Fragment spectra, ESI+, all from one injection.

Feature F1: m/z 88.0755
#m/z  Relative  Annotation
43.018  272  C2H3O+ (loss of C2H7N)
51.812  103
68.460  120
70.065  662  C4H8N+ (loss of H2O)
88.076  1000  precursor
Which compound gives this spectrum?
Ion C4H10NO+, likely [M+H]+ of C4H9NO; structure open. Retention 1.5 min. CE 50.
Candidates for C4H9NO [M+H]+, with the chance of each: Dimethylacetamide, CC(=O)N(C)C, p=0.12; 3-aminobutan-2-one, CC(=O)C(C)N, p=0.07; pyrrolidin-3-ol, OC1CCNC1, p=0.04; 2-(1-Aziridinyl)ethanol, OCCN1CC1, p=0.03; something else, p=0.74

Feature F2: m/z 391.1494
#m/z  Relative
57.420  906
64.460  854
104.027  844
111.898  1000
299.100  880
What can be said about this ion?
Best ion formula, uncertain: C19H23N2O7+. This scan alone may not settle the call. Much of the strong signal is not assigned to this ion. Retention 1.5 min. CE 50.

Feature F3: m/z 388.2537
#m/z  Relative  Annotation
89.059  1000  C4H9O2+
89.712  530
What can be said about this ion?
[M+NH4]+ of C16H34O9, probably Octaethylene glycol, OCCOCCOCCOCCOCCOCCOCCOCCO. Class: Organooxygen compounds. This scan alone may not settle the call. Retention 1.5 min. CE 50.
Candidates for C16H34O9 [M+NH4]+, with the chance of each: Octaethylene glycol, OCCOCCOCCOCCOCCOCCOCCOCCO, p=0.85; something else, p=0.15

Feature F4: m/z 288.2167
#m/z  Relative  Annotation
54.075  153
85.028  1000  C4H5O2+
96.112  159
100.890  168
181.084  182
224.925  178
What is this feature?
Best ion formula, uncertain: C15H30NO4+. Class: Fatty Acyls. Retention 1.5 min. CE 50.

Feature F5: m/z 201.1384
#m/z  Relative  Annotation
55.004  101
110.900  91
114.907  90
186.115  1000  C12H14N2+•
201.139  207  precursor
Best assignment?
Ion C13H17N2+, likely [M+H]+ of C13H16N2; structure open. Retention 1.5 min. CE 50.

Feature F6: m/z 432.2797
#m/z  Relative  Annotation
79.576  320
89.060  1000  C4H9O2+
107.078  344
117.436  314
What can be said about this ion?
Ion formula C18H42NO10+; adduct and structure open. This scan alone may not settle the call. Retention 1.5 min. CE 50.

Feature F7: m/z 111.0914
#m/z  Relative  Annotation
42.034  25  C2H4N+ (loss of C4H7N)
48.144  25
70.065  187  C4H8N+ (loss of C2H3N)
111.092  1000  precursor
What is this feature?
Ion formula C6H11N2+; adduct and structure open. This scan alone may not settle the call. Retention 1.5 min. CE 50.

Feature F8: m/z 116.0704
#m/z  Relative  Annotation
70.065  1000  C4H8N+ (loss of CH2O2)
90.769  66
106.851  72
116.071  341  precursor
Identity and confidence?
Ion C5H10NO2+, likely [M+H]+ of C5H9NO2; structure open. Class: Carboxylic acids and derivatives. This scan alone may not settle the call. Retention 1.5 min. CE 50.
Candidates for C5H9NO2 [M+H]+, with the chance of each: Proline, O=C(O)C1CCCN1, p=0.33; something else, p=0.67

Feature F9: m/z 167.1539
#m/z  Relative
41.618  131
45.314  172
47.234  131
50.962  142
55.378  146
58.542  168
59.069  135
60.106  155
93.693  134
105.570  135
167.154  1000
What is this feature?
Best ion formula, uncertain: C10H19N2+. This scan alone may not settle the call. Much of the strong signal is not assigned to this ion. Retention 1.5 min. CE 50.

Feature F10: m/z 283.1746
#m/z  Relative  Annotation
56.067  296
89.060  1000  C4H9O2+
205.885  316
244.996  288
What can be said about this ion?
Ion C12H27O7+, likely [M+H]+ of C12H26O7; structure open. Retention 1.5 min. CE 50.
Candidates for C12H26O7 [M+H]+, with the chance of each: Hexaethylene glycol, OCCOCCOCCOCCOCCOCCO, p=0.43; something else, p=0.57

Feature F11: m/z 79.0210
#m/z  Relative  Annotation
42.034  28
61.011  94  C2H5S+ (loss of H2O)
62.018  22
62.990  8  CH3OS+ (loss of CH4)
63.998  172
79.021  1000  precursor
Annotation?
[M+H]+ of C2H6OS, probably Dimethyl sulfoxide, C[S+](C)[O-]. Retention 1.5 min. CE 50.
Candidates for C2H6OS [M+H]+, with the chance of each: Dimethyl sulfoxide, C[S+](C)[O-], p=0.89; something else, p=0.11

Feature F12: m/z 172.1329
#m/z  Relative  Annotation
67.054  1000  C5H7+
109.101  896  C8H13+ (loss of CH5NO2)
126.101  393
137.561  337
What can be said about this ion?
Ion formula C9H18NO2+; adduct and structure open. Class: Carboxylic acids and derivatives. Retention 1.5 min. CE 50.

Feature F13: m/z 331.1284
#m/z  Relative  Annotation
50.042  153
70.040  143
73.014  166
157.204  178
210.077  203
225.103  457  C14H13N2O+
227.118  226  C14H15N2O+
243.115  221
253.098  804  C15H13N2O2+ (loss of C2H6O3)
256.085  374  C14H12N2O3+•
267.112  160  C16H15N2O2+ (loss of CH2O2 + H2O)
269.127  291
271.108  1000  C15H15N2O3+ (loss of C2H4O2)
295.108  647  C17H15N2O3+ (loss of 2 H2O)
313.119  378  C17H17N2O4+ (loss of H2O)
Which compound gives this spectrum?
Ion C17H19N2O5+, likely [M+H]+ of C17H18N2O5; structure open. Retention 1.5 min. CE 50.

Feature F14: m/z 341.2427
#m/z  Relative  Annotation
65.022  305
68.029  300
154.123  1000  C9H16NO+
284.266  291
Which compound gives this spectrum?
Best ion formula, uncertain: C18H33N2O4+. This scan alone may not settle the call. Retention 1.5 min. CE 50.

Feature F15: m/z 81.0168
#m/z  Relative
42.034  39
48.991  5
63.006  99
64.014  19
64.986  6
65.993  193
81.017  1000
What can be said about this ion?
Precursor loses H2O to 63.006. Fragments with one fitting formula: 42.034 C2H4N+. Retention 1.6 min. CE 50.

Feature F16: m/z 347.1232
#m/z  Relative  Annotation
92.050  406  C6H6N+
120.045  260  C7H6NO+
138.056  240  C7H8NO2+
164.070  178  C9H10NO2+
182.082  185  C9H12NO3+
198.092  227  C13H12NO+
213.103  240
226.088  413
240.101  174  C15H14NO2+
241.096  719
255.113  186  C15H15N2O2+ (loss of C2H4O4)
269.093  187  C15H13N2O3+ (loss of C2H6O3)
283.111  166
287.103  598  C15H15N2O4+ (loss of C2H4O2)
301.120  366
311.104  177
319.129  177  C16H19N2O5+ (loss of CO)
347.122  1000  precursor
Identity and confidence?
Ion C17H19N2O6+, likely [M+H]+ of C17H18N2O6; structure open. Retention 1.6 min. CE 50.

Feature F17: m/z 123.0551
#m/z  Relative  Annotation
78.034  18  C5H4N+ (loss of CH3NO)
80.049  202  C5H6N+ (loss of HNCO)
96.044  40  C5H6NO+ (loss of HCN)
106.028  12  C6H4NO+ (loss of NH3)
123.055  1000  precursor
Identity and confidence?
Likely Nicotinamide, NC(=O)c1cccnc1 or a close isomer (C6H6N2O, [M+H]+). Class: Pyridines and derivatives. Retention 1.6 min. CE 50.
Candidates for C6H6N2O [M+H]+, with the chance of each: Nicotinamide, NC(=O)c1cccnc1, p=0.45; something else, p=0.55

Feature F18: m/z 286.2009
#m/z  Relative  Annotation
85.028  1000  C4H5O2+
108.943  167
136.298  171
213.667  180
Which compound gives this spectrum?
Best ion formula, uncertain: C15H28NO4+. Class: Fatty Acyls. This scan alone may not settle the call. Retention 1.6 min. CE 50.

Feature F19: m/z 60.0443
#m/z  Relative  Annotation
42.034  13
43.018  373  C2H3O+ (loss of NH3)
60.044  1000  precursor
What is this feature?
Ion formula C2H6NO+; adduct and structure open. Class: Carboximidic acids and derivatives. Possibly formed in the source. Retention 1.6 min. CE 50.

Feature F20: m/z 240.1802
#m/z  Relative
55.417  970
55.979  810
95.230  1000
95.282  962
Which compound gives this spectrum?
Best ion formula, uncertain: C10H26NO5+. This scan alone may not settle the call. Retention 1.6 min. CE 50.

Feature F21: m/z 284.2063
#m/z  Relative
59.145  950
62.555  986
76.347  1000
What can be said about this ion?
Best ion formula, uncertain: C12H30NO6+. This scan alone may not settle the call. Much of the strong signal is not assigned to this ion. Retention 1.6 min. CE 50.

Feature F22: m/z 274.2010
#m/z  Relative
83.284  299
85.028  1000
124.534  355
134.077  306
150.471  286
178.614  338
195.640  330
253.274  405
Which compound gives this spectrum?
Best ion formula, uncertain: C14H28NO4+. Much of the strong signal is not assigned to this ion. Retention 1.6 min. CE 50.

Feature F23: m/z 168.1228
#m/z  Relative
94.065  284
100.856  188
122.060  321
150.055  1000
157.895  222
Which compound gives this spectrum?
Best ion formula, uncertain: C6H18NO4+. This scan alone may not settle the call. Much of the strong signal is not assigned to this ion. Retention 1.6 min. CE 50.

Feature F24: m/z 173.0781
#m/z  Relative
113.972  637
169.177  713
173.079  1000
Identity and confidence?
Ion formula C6H14NaO4+; adduct and structure open. Another ion of the same compound would help confirm this. Retention 1.6 min. CE 50.

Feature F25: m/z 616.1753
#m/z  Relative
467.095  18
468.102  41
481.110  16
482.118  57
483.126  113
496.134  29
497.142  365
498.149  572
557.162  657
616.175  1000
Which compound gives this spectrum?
Formula candidates: C24H36NNaO14P+, score 0.36. Retention 1.6 min. CE 50.

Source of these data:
Organism or sample type: Homo sapiens (uninfected)
MS platform: Thermo Orbitrap Exploris 240
Time: 12 h
Material: red blood cells
Treatment: vehicle (DMSO)
Health: uninfected
Sample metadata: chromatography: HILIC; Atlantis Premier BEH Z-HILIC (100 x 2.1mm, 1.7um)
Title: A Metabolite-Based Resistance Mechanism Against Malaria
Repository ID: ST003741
